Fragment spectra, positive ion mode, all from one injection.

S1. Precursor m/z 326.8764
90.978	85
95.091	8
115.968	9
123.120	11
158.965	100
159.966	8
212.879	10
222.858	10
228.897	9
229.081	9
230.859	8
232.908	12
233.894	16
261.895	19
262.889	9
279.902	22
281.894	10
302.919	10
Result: Likely inorganic or metal-containing ion. Confidence 0.65. Eluted at 815 s.

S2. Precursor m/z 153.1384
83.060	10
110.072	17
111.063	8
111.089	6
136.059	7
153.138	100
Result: Ion formula probably C9H17N2+. Eluted at 816 s.

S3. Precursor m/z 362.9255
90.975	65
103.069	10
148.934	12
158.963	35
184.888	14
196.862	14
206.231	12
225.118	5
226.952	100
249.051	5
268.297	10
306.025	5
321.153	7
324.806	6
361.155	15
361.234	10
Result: Likely inorganic or metal-containing ion. Confidence 0.80. Eluted at 815 s.

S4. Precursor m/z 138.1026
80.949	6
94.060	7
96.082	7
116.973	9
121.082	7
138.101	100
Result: Ion formula probably C7H12N3+. Eluted at 826 s.

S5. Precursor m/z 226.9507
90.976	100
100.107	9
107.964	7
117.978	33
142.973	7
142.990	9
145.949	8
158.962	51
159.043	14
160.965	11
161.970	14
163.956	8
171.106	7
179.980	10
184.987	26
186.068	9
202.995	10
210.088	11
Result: Likely inorganic or metal-containing ion. Confidence 0.80. Eluted at 823 s.

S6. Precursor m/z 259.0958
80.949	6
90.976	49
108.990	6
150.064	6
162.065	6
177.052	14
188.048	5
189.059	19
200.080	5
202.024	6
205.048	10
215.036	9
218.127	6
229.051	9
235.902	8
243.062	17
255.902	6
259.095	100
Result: The ion is C15H15O4+. A better scan would help confirm this. Eluted at 792 s.

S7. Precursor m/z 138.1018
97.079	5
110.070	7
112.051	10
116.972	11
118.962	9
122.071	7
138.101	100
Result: Ion formula probably C7H12N3+. A better scan would help confirm this. Eluted at 810 s.

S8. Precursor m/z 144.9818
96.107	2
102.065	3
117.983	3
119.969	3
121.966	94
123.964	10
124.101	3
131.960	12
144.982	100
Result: Likely inorganic or metal-containing ion. Confidence 0.80. Eluted at 812 s.

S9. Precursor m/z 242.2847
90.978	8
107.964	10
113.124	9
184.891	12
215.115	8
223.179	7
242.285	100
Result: Ion formula probably C16H36N+. A better scan would help confirm this. Eluted at 825 s.

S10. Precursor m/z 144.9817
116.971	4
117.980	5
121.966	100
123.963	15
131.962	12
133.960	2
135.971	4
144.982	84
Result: Likely inorganic or metal-containing ion. Confidence 0.80. Eluted at 811 s.

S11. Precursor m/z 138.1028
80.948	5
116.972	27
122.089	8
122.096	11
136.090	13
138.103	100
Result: Ion formula probably C7H12N3+. Eluted at 796 s.

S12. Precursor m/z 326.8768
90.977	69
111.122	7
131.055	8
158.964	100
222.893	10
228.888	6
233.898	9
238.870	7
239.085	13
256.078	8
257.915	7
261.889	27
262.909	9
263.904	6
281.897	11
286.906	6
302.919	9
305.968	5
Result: Likely inorganic or metal-containing ion. Confidence 0.65. Eluted at 817 s.

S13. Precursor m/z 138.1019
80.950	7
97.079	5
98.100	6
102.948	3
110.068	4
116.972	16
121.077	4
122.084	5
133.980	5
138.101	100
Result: Ion formula probably C7H12N3+. A better scan would help confirm this. Eluted at 815 s.

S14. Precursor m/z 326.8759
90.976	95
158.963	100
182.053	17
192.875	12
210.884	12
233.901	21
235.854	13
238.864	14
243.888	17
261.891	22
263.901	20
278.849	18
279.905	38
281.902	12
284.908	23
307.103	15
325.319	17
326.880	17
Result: Likely inorganic or metal-containing ion. Confidence 0.65. Eluted at 809 s.

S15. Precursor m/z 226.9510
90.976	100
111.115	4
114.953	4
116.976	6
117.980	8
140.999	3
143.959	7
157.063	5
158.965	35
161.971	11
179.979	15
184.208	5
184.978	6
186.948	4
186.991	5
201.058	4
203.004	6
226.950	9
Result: Likely inorganic or metal-containing ion. Confidence 0.80. Eluted at 826 s.

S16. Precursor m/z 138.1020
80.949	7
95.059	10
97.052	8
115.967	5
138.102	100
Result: Ion formula probably C7H12N3+. A better scan would help confirm this. Eluted at 813 s.

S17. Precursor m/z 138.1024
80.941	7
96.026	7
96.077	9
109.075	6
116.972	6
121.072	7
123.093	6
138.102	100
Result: C7H12N3+; most likely C7H11N3 as [M+H]+. No structure assigned. Eluted at 812 s.

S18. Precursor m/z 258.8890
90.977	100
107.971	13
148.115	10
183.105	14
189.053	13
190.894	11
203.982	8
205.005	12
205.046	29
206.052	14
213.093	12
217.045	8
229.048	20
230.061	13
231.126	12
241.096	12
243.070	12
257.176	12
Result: Likely inorganic or metal-containing ion. A better scan would help confirm this. Confidence 0.78. Eluted at 825 s.

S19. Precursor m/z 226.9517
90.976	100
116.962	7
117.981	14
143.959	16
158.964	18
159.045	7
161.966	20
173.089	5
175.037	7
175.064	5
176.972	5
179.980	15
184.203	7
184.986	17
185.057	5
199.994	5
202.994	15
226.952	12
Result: Likely inorganic or metal-containing ion. Confidence 0.65. Eluted at 821 s.

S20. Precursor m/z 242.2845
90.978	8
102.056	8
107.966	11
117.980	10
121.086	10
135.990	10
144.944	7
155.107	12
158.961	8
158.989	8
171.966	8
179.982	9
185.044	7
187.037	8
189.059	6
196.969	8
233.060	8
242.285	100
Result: Ion formula probably C16H36N+. Eluted at 807 s.

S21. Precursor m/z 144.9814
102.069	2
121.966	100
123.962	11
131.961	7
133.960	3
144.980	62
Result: Likely inorganic or metal-containing ion. Confidence 0.80. Eluted at 814 s.

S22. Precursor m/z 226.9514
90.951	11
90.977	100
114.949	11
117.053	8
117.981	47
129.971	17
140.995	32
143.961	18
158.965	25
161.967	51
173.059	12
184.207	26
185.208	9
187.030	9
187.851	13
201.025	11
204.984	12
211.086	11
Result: Likely inorganic or metal-containing ion. A better scan would help confirm this. Confidence 0.78. Eluted at 796 s.

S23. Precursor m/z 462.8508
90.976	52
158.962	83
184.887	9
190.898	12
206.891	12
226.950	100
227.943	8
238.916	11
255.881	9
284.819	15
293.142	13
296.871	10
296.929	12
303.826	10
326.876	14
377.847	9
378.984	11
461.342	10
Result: Likely inorganic or metal-containing ion. Confidence 0.65. Eluted at 824 s.

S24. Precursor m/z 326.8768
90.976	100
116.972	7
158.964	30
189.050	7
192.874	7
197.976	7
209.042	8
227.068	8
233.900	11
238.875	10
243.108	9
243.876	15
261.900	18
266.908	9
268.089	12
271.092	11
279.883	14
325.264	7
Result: Likely inorganic or metal-containing ion. Confidence 0.65. Eluted at 819 s.

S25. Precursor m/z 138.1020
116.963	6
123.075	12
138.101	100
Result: Ion formula probably C7H12N3+. A better scan would help confirm this. Eluted at 820 s.

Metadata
Organism: Citrus sinensis
MS platform: maXis 4G
Study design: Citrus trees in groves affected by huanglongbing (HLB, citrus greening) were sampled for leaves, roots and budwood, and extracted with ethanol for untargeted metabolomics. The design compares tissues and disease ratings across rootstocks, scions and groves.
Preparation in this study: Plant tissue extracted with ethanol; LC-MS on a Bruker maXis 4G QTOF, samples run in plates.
Hlb disease rating: 1.5
Genotype: rootstock: Sour Orange
Strain: Parson Brown
Material: Leaf
Health: Survivor
Dataset: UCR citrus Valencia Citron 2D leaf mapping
